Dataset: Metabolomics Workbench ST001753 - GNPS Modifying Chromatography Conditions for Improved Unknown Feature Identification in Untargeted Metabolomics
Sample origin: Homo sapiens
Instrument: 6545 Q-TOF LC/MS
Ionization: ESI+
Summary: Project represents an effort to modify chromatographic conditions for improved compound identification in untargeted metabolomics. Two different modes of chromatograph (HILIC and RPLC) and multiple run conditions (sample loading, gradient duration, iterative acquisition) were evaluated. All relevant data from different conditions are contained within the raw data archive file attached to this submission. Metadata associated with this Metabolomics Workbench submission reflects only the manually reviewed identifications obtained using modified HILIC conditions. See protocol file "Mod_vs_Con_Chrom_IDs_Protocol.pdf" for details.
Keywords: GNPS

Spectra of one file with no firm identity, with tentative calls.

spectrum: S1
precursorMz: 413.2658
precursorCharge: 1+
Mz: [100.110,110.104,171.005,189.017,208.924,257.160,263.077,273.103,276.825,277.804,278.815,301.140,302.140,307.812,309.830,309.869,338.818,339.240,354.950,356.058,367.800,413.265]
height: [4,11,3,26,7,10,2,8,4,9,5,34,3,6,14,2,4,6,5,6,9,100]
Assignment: Tentatively Diisooctyl phthalate, CC(C)CCCCCOC(=O)c1ccccc1C(=O)OCCCCCC(C)C or a related isomer (C24H38O4, [M+Na]+).

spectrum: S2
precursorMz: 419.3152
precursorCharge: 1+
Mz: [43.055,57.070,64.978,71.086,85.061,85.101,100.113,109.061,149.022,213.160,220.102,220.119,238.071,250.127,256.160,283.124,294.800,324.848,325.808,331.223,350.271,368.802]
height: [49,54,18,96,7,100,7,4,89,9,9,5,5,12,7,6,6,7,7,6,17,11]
ann: [null,"C4H9+",null,"C5H11+",null,"C6H13+",null,null,"C8H5O3+",null,null,null,null,null,null,null,null,null,null,null,null,null]
Assignment: Ion formula probably C26H43O4+. This spectrum alone may not be enough to confirm it. Confidence 0.63.

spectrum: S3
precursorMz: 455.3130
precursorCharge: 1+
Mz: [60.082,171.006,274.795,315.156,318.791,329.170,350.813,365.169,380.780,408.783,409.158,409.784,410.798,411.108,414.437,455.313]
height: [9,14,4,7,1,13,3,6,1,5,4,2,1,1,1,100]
ann: [null,null,null,"C17H24NaO4+",null,"C18H26NaO4+",null,null,null,null,null,null,null,null,null,"C27H44NaO4+ (precursor)"]
Assignment: Ion formula probably C27H44NaO4+. Class: Benzene and substituted derivatives. Confidence 0.68.
Possible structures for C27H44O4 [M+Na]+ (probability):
CC(C)CCCCCCCOC(=O)c1ccccc1C(=O)OCCCCCCC(C)C: 0.08
2-O-decyl 1-O-nonyl benzene-1,2-dicarboxylate, CCCCCCCCCCOC(=O)c1ccccc1C(=O)OCCCCCCCCC: 0.07
CCCCCCCCC(C)OC(=O)c1ccccc1C(=O)OC(C)CCCCCCC (in silico): 0.04
something else: 0.81

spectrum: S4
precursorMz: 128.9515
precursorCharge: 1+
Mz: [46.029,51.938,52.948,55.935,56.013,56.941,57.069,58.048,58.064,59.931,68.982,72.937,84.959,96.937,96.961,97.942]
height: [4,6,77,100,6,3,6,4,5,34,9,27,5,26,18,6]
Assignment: Likely inorganic or metal-containing ion. Confidence 0.80.

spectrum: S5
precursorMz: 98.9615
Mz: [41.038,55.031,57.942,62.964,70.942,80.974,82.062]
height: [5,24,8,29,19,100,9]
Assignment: Likely inorganic or metal-containing ion. Confidence 0.80.

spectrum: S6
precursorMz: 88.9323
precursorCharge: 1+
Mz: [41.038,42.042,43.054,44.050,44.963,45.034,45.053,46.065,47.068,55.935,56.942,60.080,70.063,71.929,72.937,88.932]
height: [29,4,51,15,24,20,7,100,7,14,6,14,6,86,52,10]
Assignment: Reads as iron adduct ion (FeHO2+). Confidence 0.97.

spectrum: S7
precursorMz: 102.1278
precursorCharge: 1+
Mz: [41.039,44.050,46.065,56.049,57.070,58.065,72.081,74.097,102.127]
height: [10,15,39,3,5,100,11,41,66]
ann: ["C3H5+","C2H6N+","C2H8N+",null,"C4H9+","C3H8N+","C4H10N+","C4H12N+","C6H16N+ (precursor)"]
Assignment: Likely Triethylamine, CCN(CC)CC (C6H15N, [M+H]+). Class: Organonitrogen compounds. Confidence 0.80.
Possible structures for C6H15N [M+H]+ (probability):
Triethylamine, CCN(CC)CC: 0.80
something else: 0.20

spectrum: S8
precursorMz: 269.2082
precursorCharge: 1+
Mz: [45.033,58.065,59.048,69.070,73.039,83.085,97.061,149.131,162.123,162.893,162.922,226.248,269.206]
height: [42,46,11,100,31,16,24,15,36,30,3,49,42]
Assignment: Low-mass fragments fit 149.131 C11H17+, 69.070 C5H9+, 58.065 C3H8N+, 45.033 C2H5O+.

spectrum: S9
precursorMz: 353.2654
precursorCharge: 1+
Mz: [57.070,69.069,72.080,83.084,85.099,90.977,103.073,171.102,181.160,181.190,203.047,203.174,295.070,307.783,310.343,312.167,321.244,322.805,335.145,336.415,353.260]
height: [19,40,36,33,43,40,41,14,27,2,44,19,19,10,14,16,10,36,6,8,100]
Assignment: Low-mass fragments fit 72.080 C4H10N+, 69.069 C5H9+, 57.070 C4H9+.

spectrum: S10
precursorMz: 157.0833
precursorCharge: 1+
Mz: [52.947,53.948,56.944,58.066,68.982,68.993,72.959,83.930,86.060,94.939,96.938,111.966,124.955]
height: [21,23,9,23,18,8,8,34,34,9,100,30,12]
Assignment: Low-mass fragments fit 86.060 C4H8NO+.

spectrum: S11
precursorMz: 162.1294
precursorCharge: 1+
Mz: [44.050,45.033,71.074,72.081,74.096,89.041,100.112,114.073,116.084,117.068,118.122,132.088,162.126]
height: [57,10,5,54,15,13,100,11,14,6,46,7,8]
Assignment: Low-mass fragments fit 100.112 C6H14N+, 74.096 C4H12N+, 72.081 C4H10N+, 44.050 C2H6N+.

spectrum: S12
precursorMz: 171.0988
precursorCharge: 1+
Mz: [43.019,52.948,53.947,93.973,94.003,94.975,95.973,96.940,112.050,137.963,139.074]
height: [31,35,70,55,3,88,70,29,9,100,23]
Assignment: Low-mass fragments fit 112.050 C4H6N3O+.

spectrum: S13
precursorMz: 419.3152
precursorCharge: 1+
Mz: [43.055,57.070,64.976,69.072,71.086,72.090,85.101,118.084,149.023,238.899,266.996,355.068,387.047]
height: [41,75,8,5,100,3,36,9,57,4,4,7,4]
ann: ["C3H7+","C4H9+",null,null,"C5H11+",null,"C6H13+",null,"C8H5O3+",null,null,null,null]
Assignment: Tentatively Diisononyl phthalate, CC(C)CCCCCCOC(=O)c1ccccc1C(=O)OCCCCCCC(C)C or a related isomer (C26H42O4, [M+H]+). Class: Benzene and substituted derivatives. Confidence 0.69.
Possible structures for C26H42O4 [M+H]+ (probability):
Diisononyl phthalate, CC(C)CCCCCCOC(=O)c1ccccc1C(=O)OCCCCCCC(C)C: 0.69
Bis(3,5,5-trimethylhexyl) phthalate, CC(CCOC(=O)c1ccccc1C(=O)OCCC(C)CC(C)(C)C)CC(C)(C)C: 0.08
something else: 0.23

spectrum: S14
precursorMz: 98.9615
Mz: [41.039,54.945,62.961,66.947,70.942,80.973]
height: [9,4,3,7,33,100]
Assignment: Likely inorganic or metal-containing ion. Confidence 0.80.

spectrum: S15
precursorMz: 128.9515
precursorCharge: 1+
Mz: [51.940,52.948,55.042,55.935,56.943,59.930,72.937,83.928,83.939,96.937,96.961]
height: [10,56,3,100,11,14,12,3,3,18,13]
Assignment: Likely inorganic or metal-containing ion. Confidence 0.80.

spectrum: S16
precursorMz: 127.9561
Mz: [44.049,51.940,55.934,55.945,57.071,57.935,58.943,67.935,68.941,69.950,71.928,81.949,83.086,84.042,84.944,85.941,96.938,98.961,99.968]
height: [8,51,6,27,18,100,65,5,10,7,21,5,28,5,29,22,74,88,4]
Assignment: Likely inorganic or metal-containing ion. Confidence 0.80.

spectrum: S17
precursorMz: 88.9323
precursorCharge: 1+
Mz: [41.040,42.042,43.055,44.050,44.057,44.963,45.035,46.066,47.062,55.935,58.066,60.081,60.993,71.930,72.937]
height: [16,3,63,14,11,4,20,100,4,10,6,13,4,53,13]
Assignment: Reads as iron adduct ion (FeHO2+). Confidence 0.97.

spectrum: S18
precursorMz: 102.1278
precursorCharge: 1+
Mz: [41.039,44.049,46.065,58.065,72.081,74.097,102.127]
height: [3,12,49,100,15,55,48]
ann: [null,"C2H6N+","C2H8N+","C3H8N+","C4H10N+","C4H12N+","C6H16N+ (precursor)"]
Assignment: Likely Triethylamine, CCN(CC)CC (C6H15N, [M+H]+). Class: Organonitrogen compounds. Confidence 0.80.
Possible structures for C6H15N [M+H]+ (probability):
Triethylamine, CCN(CC)CC: 0.80
something else: 0.20

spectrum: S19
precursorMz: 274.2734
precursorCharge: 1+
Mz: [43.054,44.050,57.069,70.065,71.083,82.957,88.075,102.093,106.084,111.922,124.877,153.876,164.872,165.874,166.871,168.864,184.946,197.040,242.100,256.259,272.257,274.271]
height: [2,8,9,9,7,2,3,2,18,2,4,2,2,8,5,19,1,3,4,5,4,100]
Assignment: Ion C16H36NO2+, likely [M+H]+ of C16H35NO2; structure open.

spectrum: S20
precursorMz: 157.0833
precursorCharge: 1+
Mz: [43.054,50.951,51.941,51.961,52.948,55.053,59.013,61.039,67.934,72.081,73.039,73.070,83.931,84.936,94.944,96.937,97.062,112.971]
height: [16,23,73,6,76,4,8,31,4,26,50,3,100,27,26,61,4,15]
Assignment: Likely inorganic or metal-containing ion. Confidence 0.80.

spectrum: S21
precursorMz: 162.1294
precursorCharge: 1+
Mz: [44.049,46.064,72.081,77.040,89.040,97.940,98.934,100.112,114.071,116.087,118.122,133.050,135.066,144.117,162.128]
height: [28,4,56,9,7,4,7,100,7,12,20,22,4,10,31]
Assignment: Precursor loses C2H6O to 116.087. Low-mass fragments fit 100.112 C6H14N+, 72.081 C4H10N+, 44.049 C2H6N+.

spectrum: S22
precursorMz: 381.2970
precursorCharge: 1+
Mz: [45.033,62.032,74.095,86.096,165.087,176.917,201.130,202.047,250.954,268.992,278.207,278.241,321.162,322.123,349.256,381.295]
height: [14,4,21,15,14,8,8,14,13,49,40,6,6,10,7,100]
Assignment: Low-mass fragments fit 86.096 C5H12N+, 74.095 C4H12N+, 45.033 C2H5O+. Often a marker: 86.096 (leucine or isoleucine immonium); isomers are possible.
